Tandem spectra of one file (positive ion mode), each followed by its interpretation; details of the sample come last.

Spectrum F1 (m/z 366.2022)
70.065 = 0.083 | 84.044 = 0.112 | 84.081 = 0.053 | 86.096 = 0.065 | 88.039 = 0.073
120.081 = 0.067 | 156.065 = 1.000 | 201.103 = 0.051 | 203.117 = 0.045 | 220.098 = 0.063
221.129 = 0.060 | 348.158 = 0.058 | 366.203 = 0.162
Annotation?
Tentative composition C18H28N3O5+. (p = 0.84). Observed at 188 s.
Peak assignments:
- 70.065 C4H8N+
- 84.044 C4H6NO+
- 84.081 C5H10N+
- 86.096 C5H12N+
- 88.039 C3H6NO2+
- 120.081 C8H10N+
- 156.065 C7H10NO3+
- 201.103 C12H13N2O+
- 203.117 C12H15N2O+
- 220.098 C12H14NO3+
- 221.129 C12H17N2O2+
- 366.203 C18H28N3O5+ (precursor)
Ranked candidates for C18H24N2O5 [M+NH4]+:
- Enalaprilat, CC(NC(CCc1ccccc1)C(=O)O)C(=O)N1CCCC1C(=O)O 0.47
- other 0.53

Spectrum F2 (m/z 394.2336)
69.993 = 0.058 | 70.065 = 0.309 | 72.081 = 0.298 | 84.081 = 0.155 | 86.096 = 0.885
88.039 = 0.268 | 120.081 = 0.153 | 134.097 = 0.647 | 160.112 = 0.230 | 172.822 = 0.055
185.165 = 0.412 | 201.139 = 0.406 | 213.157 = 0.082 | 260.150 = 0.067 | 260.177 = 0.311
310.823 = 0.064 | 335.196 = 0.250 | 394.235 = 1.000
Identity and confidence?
Tentative composition C20H32N3O5+. (p = 0.58). Observed at 188 s.
Peak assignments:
- 70.065 C4H8N+
- 72.081 C4H10N+
- 84.081 C5H10N+
- 86.096 C5H12N+
- 88.039 C3H6NO2+
- 120.081 C8H10N+
- 134.097 C9H12N+
- 160.112 C11H14N+
- 185.165 C10H21N2O+
- 201.139 C13H17N2+
- 260.150 C12H22NO5+
- 335.196 C18H27N2O4+ (loss of C2H5NO)
- 394.235 C20H32N3O5+ (precursor)

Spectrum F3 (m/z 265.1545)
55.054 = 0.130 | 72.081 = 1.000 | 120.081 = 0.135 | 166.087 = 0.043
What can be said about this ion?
[M+H]+ of C14H20N2O3; probably Valylphenylalanine, CC(C)C(N)C(=O)NC(Cc1ccccc1)C(=O)O or a near isomer. Class: Carboxylic acids and derivatives. (p = 0.77). Observed at 189 s.
Peak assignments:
- 55.054 C4H7+
- 72.081 C4H10N+
- 120.081 C8H10N+
Ranked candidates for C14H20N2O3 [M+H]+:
- Valylphenylalanine, CC(C)C(N)C(=O)NC(Cc1ccccc1)C(=O)O 0.77
- other 0.23

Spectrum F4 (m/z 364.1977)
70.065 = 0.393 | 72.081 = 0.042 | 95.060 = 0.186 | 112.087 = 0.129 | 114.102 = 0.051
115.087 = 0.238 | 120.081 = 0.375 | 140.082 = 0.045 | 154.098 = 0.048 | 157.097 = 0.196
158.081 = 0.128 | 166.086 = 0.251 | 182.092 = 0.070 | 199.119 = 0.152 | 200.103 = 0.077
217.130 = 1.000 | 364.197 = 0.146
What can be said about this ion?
[M+H]+ of C17H25N5O4; a weak lead is CC(=O)NC(CCCN=C(N)N)C(=O)NC(Cc1ccccc1)C(=O)O or something close to it. Class: Polypeptides. (p = 0.52). Observed at 189 s.
Peak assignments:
- 70.065 C4H8N+
- 72.081 C4H10N+
- 95.060 C5H7N2+
- 112.087 C5H10N3+
- 114.102 C5H12N3+
- 115.087 C5H11N2O+
- 120.081 C8H10N+
- 140.082 C6H10N3O+
- 154.098 C7H12N3O+
- 157.097 C7H13N2O2+
- 158.081 C7H12NO3+
- 166.086 C9H12NO2+
- 182.092 C8H12N3O2+
- 199.119 C8H15N4O2+
- 200.103 C8H14N3O3+
- 217.130 C8H17N4O3+
- 364.197 C17H26N5O4+ (precursor)
Ranked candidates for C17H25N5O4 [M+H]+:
- CC(=O)NC(CCCN=C(N)N)C(=O)NC(Cc1ccccc1)C(=O)O 0.41
- other 0.59

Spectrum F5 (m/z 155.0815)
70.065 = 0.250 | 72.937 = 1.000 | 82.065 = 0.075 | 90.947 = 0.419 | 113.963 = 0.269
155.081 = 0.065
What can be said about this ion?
Tentative composition C7H11N2O2+. Some main peaks are unassigned, so the spectrum may be mixed. Observed at 190 s.

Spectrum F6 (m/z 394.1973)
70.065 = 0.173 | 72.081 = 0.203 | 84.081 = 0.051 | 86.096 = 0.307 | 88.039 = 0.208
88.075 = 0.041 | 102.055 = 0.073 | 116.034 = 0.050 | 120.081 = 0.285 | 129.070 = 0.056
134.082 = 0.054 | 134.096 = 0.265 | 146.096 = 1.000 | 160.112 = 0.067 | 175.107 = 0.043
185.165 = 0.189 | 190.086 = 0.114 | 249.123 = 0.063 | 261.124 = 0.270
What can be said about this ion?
Tentative composition C19H28N3O6+. (p = 0.51). Observed at 190 s.
Peak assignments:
- 70.065 C4H8N+
- 72.081 C4H10N+
- 84.081 C5H10N+
- 86.096 C5H12N+
- 88.039 C3H6NO2+
- 88.075 C4H10NO+
- 102.055 C4H8NO2+
- 116.034 C4H6NO3+
- 120.081 C8H10N+
- 129.070 C10H9+
- 134.082 C5H12NO3+
- 134.096 C9H12N+
- 146.096 C10H12N+
- 160.112 C11H14N+
- 175.107 C7H15N2O3+
- 185.165 C10H21N2O+
- 190.086 C11H12NO2+
- 249.123 C13H17N2O3+
- 261.124 C14H17N2O3+

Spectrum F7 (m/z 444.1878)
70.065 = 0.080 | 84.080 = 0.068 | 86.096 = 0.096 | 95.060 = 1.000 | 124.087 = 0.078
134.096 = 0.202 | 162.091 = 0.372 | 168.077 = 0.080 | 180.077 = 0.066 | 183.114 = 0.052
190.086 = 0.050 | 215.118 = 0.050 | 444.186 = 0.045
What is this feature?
Formula candidates: C21H26N5O6+ (score 0.65, explains 92%). Top candidate: [M+H]+ of C21H25N5O6. If C21H26N5O6+: main product ions: 215.118 C13H15N2O+, 190.086 C11H12NO2+, 180.077 C8H10N3O2+, 168.077 C7H10N3O2+, 162.091 C10H12NO+, 134.096 C9H12N+, 124.087 C6H10N3+, 95.060 C5H7N2+, 86.096 C5H12N+, 84.080 C5H10N+, 70.065 C4H8N+. Observed at 194 s.

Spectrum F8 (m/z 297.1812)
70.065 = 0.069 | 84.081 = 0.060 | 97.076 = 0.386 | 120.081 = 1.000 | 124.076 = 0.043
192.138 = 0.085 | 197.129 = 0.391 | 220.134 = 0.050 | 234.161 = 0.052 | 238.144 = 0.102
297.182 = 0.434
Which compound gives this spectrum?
Tentative composition C15H25N2O4+. This ion alone may not settle the call. (p = 0.71). Observed at 195 s.
Peak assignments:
- 70.065 C4H8N+
- 84.081 C5H10N+
- 97.076 C5H9N2+
- 120.081 C8H10N+
- 124.076 C7H10NO+
- 192.138 C12H18NO+
- 197.129 C10H17N2O2+
- 220.134 C13H18NO2+ (loss of C2H7NO2)
- 238.144 C13H20NO3+ (loss of C2H5NO)
- 297.182 C15H25N2O4+ (precursor)

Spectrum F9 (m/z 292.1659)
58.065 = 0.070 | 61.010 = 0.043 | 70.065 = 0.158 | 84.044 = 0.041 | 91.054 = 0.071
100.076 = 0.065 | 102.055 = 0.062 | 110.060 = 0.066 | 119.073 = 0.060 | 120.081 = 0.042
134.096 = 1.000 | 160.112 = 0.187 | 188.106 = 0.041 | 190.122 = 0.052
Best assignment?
Formula candidates: C15H22N3O3+ (score 0.66, explains 86%). If C15H22N3O3+: main product ions: 190.122 C12H16NO+, 188.106 C12H14NO+, 160.112 C11H14N+, 134.096 C9H12N+, 120.081 C8H10N+, 110.060 C6H8NO+, 102.055 C4H8NO2+, 100.076 C5H10NO+, 91.054 C7H7+, 84.044 C4H6NO+, 70.065 C4H8N+, 58.065 C3H8N+. Observed at 196 s.

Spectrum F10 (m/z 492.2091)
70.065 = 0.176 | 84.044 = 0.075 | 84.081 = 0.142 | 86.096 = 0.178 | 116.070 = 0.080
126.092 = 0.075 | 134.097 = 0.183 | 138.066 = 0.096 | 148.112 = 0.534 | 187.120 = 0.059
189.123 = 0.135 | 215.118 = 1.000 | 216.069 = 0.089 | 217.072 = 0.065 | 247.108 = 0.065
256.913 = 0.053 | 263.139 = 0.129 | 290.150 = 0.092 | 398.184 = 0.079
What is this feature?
Formula candidates: C22H30N5O8+ (score 0.11, explains 93%). Low-mass fragments fit 148.112 C10H14N+, 138.066 C6H8N3O+, 134.097 C9H12N+, 126.092 C7H12NO+, 86.096 C5H12N+, 84.081 C5H10N+, 84.044 C4H6NO+, 70.065 C4H8N+. Observed at 196 s.

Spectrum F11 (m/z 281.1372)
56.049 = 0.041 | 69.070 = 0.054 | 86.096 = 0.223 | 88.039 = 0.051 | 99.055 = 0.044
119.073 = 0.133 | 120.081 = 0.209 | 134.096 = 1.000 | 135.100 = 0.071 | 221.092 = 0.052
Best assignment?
Low-mass fragments fit 134.096 C9H12N+, 120.081 C8H10N+, 88.039 C3H6NO2+, 86.096 C5H12N+, 69.070 C5H9+. Observed at 197 s.

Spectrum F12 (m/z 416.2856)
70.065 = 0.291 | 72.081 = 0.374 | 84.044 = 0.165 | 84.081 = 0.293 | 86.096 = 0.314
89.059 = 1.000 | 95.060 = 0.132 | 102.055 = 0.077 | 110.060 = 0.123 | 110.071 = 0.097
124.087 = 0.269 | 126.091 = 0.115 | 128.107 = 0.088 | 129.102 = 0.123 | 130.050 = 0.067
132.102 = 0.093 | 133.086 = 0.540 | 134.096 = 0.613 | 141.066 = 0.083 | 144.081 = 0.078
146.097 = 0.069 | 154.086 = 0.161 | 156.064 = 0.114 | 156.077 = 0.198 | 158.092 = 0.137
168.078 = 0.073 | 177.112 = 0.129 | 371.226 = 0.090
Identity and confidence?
Tentative composition C18H42NO9+. Class: Organooxygen compounds. A better scan would help confirm this. (p = 0.82). Observed at 198 s.
Peak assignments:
- 89.059 C4H9O2+
- 133.086 C6H13O3+
- 154.086 C8H12NO2+
- 156.064 C7H10NO3+
- 177.112 C8H17O4+
- 371.226 C16H35O9+ (loss of C2H7N)

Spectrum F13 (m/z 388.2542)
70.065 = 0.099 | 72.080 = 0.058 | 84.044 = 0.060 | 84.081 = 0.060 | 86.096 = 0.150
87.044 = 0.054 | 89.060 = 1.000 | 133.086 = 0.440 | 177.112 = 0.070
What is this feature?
[M+NH4]+ of C16H34O9, probably Octaethylene glycol, OCCOCCOCCOCCOCCOCCOCCOCCO. Class: Organooxygen compounds. (p = 0.89). Observed at 199 s.
Peak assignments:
- 87.044 C4H7O2+
- 89.060 C4H9O2+ (*CCOCCO)
- 133.086 C6H13O3+ (*CCOCCOCCO)
- 177.112 C8H17O4+ (*CCOCCOCCOCCO)
Ranked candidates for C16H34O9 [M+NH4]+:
- Octaethylene glycol, OCCOCCOCCOCCOCCOCCOCCOCCO 0.89
- other 0.11

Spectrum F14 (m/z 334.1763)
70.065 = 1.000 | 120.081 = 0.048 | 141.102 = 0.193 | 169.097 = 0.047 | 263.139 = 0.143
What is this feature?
[M+H]+ of C17H23N3O4; probably Ala-Pro-Phe, CC(N)C(=O)N1CCCC1C(=O)NC(Cc1ccccc1)C(=O)O or a near isomer. Class: Polypeptides. (p = 0.75). Observed at 199 s.
Peak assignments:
- 70.065 C4H8N+
- 120.081 C8H10N+
- 141.102 C7H13N2O+
- 169.097 C8H13N2O2+
- 263.139 C14H19N2O3+ (loss of C3H5NO)
Ranked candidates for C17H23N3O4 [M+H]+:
- Ala-Pro-Phe, CC(N)C(=O)N1CCCC1C(=O)NC(Cc1ccccc1)C(=O)O 0.75
- other 0.25

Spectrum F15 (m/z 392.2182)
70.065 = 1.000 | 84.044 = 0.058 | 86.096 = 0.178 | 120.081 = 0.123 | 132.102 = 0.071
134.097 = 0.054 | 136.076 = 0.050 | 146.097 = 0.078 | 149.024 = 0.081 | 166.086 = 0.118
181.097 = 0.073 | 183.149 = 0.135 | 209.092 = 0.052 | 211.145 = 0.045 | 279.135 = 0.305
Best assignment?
[M+H]+ of C20H29N3O5; a weak lead is Ile-Pro-Tyr, CCC(C)C(N)C(=O)N1CCCC1C(=O)NC(Cc1ccc(O)cc1)C(=O)O or something close to it. Class: Carboxylic acids and derivatives. (p = 0.52). Observed at 199 s.
Peak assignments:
- 70.065 C4H8N+
- 84.044 C4H6NO+
- 86.096 C5H12N+
- 120.081 C8H10N+
- 132.102 C6H14NO2+
- 134.097 C9H12N+
- 136.076 C8H10NO+
- 146.097 C10H12N+
- 149.024 C8H5O3+
- 166.086 C9H12NO2+
- 181.097 C9H13N2O2+
- 183.149 C10H19N2O+
- 209.092 C10H13N2O3+
- 279.135 C14H19N2O4+
Ranked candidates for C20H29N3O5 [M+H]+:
- Ile-Pro-Tyr, CCC(C)C(N)C(=O)N1CCCC1C(=O)NC(Cc1ccc(O)cc1)C(=O)O 0.29
- Leu-Pro-Tyr, CC(C)CC(N)C(=O)N1CCCC1C(=O)NC(Cc1ccc(O)cc1)C(=O)O 0.15
- other 0.56

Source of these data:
Organism: Amycolatopsis japonicum
Acquired on: Orbitrap ID-X
Preparation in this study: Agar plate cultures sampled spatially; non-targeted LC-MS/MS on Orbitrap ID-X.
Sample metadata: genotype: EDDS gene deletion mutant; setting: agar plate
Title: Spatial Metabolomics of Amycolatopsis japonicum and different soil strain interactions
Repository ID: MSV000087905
